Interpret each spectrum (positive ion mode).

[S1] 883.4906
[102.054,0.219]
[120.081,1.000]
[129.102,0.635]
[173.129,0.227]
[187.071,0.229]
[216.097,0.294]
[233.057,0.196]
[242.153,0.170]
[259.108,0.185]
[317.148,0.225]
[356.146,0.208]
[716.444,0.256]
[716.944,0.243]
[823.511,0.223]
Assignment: Low-mass fragments fit 120.081 C8H10N+, 102.054 C4H8NO2+. Retention 6.7 min.

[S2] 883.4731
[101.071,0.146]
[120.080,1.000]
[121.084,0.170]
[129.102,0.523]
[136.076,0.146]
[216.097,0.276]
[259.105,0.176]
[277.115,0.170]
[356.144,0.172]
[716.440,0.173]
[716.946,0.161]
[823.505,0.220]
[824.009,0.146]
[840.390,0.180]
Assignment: Low-mass fragments fit 120.080 C8H10N+, 101.071 C4H9N2O+. Retention 6.7 min.

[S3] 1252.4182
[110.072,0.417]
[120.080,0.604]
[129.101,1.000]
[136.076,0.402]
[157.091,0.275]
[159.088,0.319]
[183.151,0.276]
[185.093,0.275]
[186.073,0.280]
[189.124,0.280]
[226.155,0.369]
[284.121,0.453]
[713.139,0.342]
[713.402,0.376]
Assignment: Low-mass fragments fit 136.076 C8H10NO+. Retention 6.7 min.

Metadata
Organism or sample type: Homo sapiens
Mass spectrometer: maXis
Study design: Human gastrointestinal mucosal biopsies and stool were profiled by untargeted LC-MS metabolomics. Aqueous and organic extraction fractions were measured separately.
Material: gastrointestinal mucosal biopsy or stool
Method: aqueous extract, maXis
Title: Human dataset
Keywords: Human, Gastrointestinal tract
